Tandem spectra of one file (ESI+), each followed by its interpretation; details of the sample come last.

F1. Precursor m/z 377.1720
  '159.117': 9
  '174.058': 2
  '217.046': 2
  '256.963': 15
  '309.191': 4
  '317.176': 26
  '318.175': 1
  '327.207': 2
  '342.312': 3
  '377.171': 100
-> Composition C22H26NaO4+; not identified further. This ion alone may not settle the call. It comes off at 90 s.

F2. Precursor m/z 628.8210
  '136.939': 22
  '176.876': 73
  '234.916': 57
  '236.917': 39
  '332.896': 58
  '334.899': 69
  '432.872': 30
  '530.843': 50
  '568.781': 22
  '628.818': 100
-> Likely inorganic or metal-containing ion. A better scan would help confirm this. It comes off at 28 s.

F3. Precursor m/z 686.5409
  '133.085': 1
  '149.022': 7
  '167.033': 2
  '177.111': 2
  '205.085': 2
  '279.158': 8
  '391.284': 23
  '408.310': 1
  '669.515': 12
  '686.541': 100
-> Composition C35H76NO11+; not identified further. Likely class: Organooxygen compounds. A better scan would help confirm this. It comes off at 170 s.
Assigned peaks: 133.085 = C6H13O3+; 149.022 = C8H5O3+; 167.033 = C8H7O4+; 177.111 = C8H17O4+; 205.085 = C12H13O3+; 279.158 = C16H23O4+; 669.515 = C35H73O11+ loss of NH3; 686.541 = precursor

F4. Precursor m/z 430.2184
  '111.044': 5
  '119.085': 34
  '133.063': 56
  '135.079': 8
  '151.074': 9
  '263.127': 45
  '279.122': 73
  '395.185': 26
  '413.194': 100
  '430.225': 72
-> By mass alone: 119.085 C9H11+. Candidate ion formulas, none certain: C25H33FNO2S+, score 0.14. It comes off at 45 s.

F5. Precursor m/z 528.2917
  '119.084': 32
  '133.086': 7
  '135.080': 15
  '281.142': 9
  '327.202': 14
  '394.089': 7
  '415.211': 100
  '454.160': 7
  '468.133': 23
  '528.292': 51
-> Candidate ion formulas, none certain: C23H47NO10P+, score 0.16. It comes off at 38 s.

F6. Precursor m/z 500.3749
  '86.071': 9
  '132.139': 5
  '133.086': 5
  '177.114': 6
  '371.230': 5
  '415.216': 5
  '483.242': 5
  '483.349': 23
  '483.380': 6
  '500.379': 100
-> Losses from the precursor: NH3 to 483.349. By mass alone: 132.139 C7H18NO+. It comes off at 48 s.

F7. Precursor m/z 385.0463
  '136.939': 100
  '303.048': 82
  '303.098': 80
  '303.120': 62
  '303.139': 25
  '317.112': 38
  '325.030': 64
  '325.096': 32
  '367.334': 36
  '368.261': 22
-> No annotation. It comes off at 32 s.

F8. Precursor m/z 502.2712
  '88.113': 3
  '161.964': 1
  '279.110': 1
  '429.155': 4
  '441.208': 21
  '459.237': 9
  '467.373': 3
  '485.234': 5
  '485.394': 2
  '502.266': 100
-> Best ion formula, uncertain: C23H46KNO6P+. This ion alone may not settle the call. It comes off at 136 s.

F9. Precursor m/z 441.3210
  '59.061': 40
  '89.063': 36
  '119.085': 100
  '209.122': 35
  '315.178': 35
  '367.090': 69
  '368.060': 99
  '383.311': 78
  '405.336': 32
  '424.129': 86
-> Composition C25H45O6+; not identified further. This ion alone may not settle the call. It comes off at 95 s.

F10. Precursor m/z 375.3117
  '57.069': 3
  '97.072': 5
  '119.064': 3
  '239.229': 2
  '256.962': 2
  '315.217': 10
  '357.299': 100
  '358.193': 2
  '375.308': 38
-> Losses from the precursor: H2O to 357.299. Candidate ion formulas, none certain: C21H43O5+, score 0.76; C22H39N4O+, score 0.24. The first would be C21H42O5 as [M+H]+. It comes off at 153 s.

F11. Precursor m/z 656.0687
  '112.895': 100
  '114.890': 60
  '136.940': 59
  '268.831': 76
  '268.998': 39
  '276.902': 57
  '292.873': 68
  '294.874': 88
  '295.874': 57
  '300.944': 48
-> Likely inorganic or metal-containing ion. A better scan would help confirm this. It comes off at 23 s.

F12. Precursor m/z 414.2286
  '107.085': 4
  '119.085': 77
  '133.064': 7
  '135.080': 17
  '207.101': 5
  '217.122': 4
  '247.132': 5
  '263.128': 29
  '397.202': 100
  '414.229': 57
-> Ion C24H32NO5+, likely [M+NH4]+ of C24H28O5; structure open. It comes off at 54 s.
Assigned peaks: 107.085 = C8H11+; 119.085 = C9H11+; 133.064 = C9H9O+; 135.080 = C9H11O+; 207.101 = C12H15O3+; 247.132 = C15H19O3+; 263.128 = C15H19O4+; 397.202 = C24H29O5+ loss of NH3; 414.229 = precursor

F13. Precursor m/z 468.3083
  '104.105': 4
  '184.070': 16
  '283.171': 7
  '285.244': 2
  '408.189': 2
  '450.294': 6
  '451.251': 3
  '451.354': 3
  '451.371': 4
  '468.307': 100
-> Composition C22H47NO7P+; not identified further. A better scan would help confirm this. It comes off at 70 s.

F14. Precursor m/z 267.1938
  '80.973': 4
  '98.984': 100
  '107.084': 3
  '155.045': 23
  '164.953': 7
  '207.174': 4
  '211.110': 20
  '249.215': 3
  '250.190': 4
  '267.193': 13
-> Best ion formula, uncertain: C16H27O3+. This ion alone may not settle the call. Much of the strong signal is not assigned to this ion. It comes off at 64 s.

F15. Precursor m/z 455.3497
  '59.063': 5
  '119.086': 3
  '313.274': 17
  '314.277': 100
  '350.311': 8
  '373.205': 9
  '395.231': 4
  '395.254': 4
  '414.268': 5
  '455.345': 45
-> Best ion formula, uncertain: C25H47N2O5+. This ion alone may not settle the call. It comes off at 95 s.

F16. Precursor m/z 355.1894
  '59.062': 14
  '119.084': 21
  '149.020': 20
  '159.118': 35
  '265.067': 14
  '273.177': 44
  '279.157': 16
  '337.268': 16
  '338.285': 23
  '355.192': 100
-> No annotation. It comes off at 90 s.

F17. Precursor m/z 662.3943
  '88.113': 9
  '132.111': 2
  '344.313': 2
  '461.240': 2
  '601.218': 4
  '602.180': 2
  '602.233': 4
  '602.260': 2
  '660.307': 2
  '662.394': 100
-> By mass alone: 88.113 C5H14N+. It comes off at 172 s.

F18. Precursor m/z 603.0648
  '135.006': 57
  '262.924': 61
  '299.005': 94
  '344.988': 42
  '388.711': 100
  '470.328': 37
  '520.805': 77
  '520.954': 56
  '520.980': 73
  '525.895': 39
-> Likely inorganic or metal-containing ion. A better scan would help confirm this. It comes off at 22 s.

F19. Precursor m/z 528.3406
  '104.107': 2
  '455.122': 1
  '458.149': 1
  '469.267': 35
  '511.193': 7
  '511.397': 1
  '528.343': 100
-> Ion C26H52NNaO6P+, likely [M+Na]+ of C26H52NO6P; structure open. Likely class: Glycerophospholipids. It comes off at 131 s.
Assigned peaks: 104.107 = C5H14NO+; 469.267 = C23H43NaO6P+ loss of C3H9N; 528.343 = precursor

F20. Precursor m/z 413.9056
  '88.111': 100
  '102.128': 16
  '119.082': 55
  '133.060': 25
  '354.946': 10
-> By mass alone: 102.128 C6H16N+, 88.111 C5H14N+. It comes off at 37 s.

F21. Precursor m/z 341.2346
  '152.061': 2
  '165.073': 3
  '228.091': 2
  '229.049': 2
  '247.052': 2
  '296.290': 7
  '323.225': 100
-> Candidate ion formulas, none certain: C17H33N4OS+, score 0.15. It comes off at 193 s.

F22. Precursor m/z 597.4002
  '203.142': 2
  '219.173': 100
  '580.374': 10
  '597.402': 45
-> Losses from the precursor: NH3 to 580.374. Candidate ion formulas, none certain: C34H53N4O5+, score 0.35. It comes off at 190 s.

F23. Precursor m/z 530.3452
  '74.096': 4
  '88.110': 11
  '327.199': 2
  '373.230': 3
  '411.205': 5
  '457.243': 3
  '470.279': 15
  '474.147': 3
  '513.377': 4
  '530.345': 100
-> Best ion formula, uncertain: C29H49NNaO6+. It comes off at 64 s.

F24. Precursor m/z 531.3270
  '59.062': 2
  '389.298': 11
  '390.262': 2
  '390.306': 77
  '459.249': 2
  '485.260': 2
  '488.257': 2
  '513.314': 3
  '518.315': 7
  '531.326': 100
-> Best ion formula, uncertain: C27H49NO7P+. What was isolated is the M+1 isotope of that ion. It comes off at 106 s.

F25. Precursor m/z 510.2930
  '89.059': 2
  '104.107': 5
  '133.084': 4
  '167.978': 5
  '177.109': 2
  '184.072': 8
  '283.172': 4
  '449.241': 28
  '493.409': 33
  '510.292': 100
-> By mass alone: 104.107 C5H14NO+, 89.059 C4H9O2+. Commonly read as 104.107 (choline), though other structures fit. It comes off at 179 s.

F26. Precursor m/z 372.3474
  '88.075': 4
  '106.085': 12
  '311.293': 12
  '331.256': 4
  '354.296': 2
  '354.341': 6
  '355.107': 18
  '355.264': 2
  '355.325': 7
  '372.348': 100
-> By mass alone: 88.075 C4H10NO+. It comes off at 186 s.

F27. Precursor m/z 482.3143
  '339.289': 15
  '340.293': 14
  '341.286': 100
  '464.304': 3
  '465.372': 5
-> Best ion formula, uncertain: C23H47NO7P+. What was isolated is the M+2 isotope of that ion. It comes off at 105 s.

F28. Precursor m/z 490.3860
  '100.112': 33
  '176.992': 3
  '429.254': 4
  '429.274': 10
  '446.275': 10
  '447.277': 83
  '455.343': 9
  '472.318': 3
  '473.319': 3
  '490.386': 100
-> Best ion formula, uncertain: C28H53NNaO4+. This ion alone may not settle the call. It comes off at 173 s.

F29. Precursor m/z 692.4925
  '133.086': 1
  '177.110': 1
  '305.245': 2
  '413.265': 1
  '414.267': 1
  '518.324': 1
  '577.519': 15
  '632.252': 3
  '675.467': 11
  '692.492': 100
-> Best ion formula, uncertain: C36H70NO11+. It comes off at 96 s.

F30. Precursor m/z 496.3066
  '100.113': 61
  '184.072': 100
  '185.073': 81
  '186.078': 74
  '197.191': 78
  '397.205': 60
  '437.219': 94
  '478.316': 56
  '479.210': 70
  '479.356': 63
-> By mass alone: 100.113 C6H14N+. It comes off at 70 s.

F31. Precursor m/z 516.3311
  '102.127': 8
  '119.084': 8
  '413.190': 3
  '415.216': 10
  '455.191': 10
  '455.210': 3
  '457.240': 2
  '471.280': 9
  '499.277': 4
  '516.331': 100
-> By mass alone: 102.127 C6H16N+. It comes off at 82 s.

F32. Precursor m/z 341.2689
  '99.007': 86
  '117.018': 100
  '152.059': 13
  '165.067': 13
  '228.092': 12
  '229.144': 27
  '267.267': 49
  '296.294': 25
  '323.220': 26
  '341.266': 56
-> Ion C20H37O4+, likely [M+H]+ of C20H36O4; structure open. Likely class: Fatty Acyls. A better scan would help confirm this. It comes off at 208 s.
Ranked candidates for C20H36O4 [M+H]+: Bis(2-ethylhexyl), CCCCC(CC)COC(=O)C=CC(=O)OCC(CC)CCCC (0.30); 2-Butenedioic acid (2Z)-, dioctyl ester, CCCCCCCCOC(=O)C=CC(=O)OCCCCCCCC (0.21); bis(6-methylheptyl) (Z)-but-2-enedioate, CC(C)CCCCCOC(=O)C=CC(=O)OCCCCCC(C)C (0.03); bis(3-methylheptyl) but-2-enedioate, CCCCC(C)CCOC(=O)C=CC(=O)OCCC(C)CCCC (0.03); 4-hexadecoxy-4-oxobut-2-enoic acid, CCCCCCCCCCCCCCCCOC(=O)C=CC(=O)O (0.03); not listed (0.40)
Assigned peaks: 99.007 = C4H3O3+; 117.018 = C4H5O4+; 229.144 = C12H21O4+; 267.267 = C18H35O+ loss of C2H2O3; 341.266 = precursor

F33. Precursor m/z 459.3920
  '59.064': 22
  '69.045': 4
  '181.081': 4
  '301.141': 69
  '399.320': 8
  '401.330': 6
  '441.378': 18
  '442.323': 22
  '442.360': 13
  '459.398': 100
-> Losses from the precursor: H2O to 441.378. By mass alone: 69.045 C3H5N2+. It comes off at 209 s.

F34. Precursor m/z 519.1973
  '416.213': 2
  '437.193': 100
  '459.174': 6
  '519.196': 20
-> Best ion formula, uncertain: C28H32NaO8+. It comes off at 43 s.
Assigned peaks: 459.174 = C26H28NaO6+ loss of C2H4O2; 519.196 = precursor

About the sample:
Organism or sample type: Mus musculus
Study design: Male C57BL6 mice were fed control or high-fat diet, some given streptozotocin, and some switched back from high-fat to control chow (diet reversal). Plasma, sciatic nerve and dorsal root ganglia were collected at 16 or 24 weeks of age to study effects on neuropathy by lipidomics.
Strain: C57BL/6
Material: sciatic nerve
Time: 24 weeks of age
Treatment: high-fat diet plus streptozotocin
Data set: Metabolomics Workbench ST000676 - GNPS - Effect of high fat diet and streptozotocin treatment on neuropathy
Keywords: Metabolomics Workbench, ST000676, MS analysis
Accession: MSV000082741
